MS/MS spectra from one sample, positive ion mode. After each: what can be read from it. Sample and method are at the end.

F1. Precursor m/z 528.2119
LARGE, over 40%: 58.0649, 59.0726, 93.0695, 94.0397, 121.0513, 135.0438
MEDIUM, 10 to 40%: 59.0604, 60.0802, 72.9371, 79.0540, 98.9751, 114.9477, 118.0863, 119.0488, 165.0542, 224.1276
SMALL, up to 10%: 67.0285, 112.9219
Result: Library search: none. No formula scored well. Small ions: 119.0488 C8H7O+, 118.0863 C5H12NO2+, 94.0397 C4H4N3+, 93.0695 C7H9+, 79.0540 C6H7+, 59.0604 C2H7N2+, 58.0649 C3H8N+. It comes off at 6 s.

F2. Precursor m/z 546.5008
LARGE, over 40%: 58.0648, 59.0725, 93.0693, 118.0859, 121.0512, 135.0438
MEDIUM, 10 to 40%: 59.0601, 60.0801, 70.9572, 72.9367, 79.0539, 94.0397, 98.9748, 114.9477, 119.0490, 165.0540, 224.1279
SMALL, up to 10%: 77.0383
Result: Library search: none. No formula scored well. Small ions: 119.0490 C8H7O+, 118.0859 C5H12NO2+, 94.0397 C4H4N3+, 79.0539 C6H7+, 77.0383 C6H5+, 59.0601 C2H7N2+, 58.0648 C3H8N+. It comes off at 4 s.

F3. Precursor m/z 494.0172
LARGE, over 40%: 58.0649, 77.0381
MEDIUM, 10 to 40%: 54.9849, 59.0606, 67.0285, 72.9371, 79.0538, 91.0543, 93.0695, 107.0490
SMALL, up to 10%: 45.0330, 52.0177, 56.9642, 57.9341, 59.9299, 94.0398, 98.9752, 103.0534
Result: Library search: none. No formula scored well. Small ions: 107.0490 C7H7O+, 94.0398 C4H4N3+, 93.0695 C7H9+, 91.0543 C7H7+, 79.0538 C6H7+, 59.0606 C2H7N2+, 58.0649 C3H8N+. Possible markers: 91.0543 (benzyl or tropylium). It comes off at 6 s.

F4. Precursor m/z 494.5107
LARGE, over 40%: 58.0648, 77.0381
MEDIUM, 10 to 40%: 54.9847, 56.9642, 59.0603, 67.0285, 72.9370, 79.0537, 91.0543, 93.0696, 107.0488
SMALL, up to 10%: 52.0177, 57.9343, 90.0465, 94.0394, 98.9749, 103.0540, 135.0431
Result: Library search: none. No formula scored well. Small ions: 107.0488 C7H7O+, 103.0540 C8H7+, 93.0696 C7H9+, 91.0543 C7H7+, 59.0603 C2H7N2+, 58.0648 C3H8N+. Possible markers: 91.0543 (benzyl or tropylium). It comes off at 5 s.

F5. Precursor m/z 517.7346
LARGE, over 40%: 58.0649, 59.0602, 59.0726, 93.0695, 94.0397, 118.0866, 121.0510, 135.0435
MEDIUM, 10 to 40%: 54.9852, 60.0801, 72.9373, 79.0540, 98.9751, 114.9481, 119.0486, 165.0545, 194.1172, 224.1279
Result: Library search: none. No formula scored well. Small ions: 118.0866 C5H12NO2+, 94.0397 C4H4N3+, 93.0695 C7H9+, 79.0540 C6H7+, 59.0602 C2H7N2+, 58.0649 C3H8N+. It comes off at 7 s.

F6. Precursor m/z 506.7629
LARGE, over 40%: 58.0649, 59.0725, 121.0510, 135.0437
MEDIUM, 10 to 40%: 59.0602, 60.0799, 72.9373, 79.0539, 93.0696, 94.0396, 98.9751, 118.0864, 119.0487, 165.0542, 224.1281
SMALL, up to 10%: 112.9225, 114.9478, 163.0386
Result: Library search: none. No formula scored well. Small ions: 118.0864 C5H12NO2+, 93.0696 C7H9+, 79.0539 C6H7+, 59.0602 C2H7N2+, 58.0649 C3H8N+. It comes off at 8 s.

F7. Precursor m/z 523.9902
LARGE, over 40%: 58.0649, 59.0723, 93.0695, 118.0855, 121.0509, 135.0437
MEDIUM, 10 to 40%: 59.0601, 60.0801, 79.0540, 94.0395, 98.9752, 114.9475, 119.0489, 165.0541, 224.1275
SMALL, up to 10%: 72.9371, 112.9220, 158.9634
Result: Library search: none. No formula scored well. Small ions: 119.0489 C8H7O+, 79.0540 C6H7+, 59.0601 C2H7N2+, 58.0649 C3H8N+. It comes off at 5 s.

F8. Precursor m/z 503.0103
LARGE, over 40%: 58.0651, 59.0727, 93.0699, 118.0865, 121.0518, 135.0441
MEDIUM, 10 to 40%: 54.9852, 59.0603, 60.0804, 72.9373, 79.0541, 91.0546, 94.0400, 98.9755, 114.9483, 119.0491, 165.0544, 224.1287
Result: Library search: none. No formula scored well. Small ions: 118.0865 C5H12NO2+, 94.0400 C4H4N3+, 93.0699 C7H9+, 91.0546 C7H7+, 79.0541 C6H7+, 60.0804 C3H10N+, 59.0603 C2H7N2+, 58.0651 C3H8N+. It comes off at 3 s.

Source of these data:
Source given for the study: Water
Material: river water passive sampler extract
Method: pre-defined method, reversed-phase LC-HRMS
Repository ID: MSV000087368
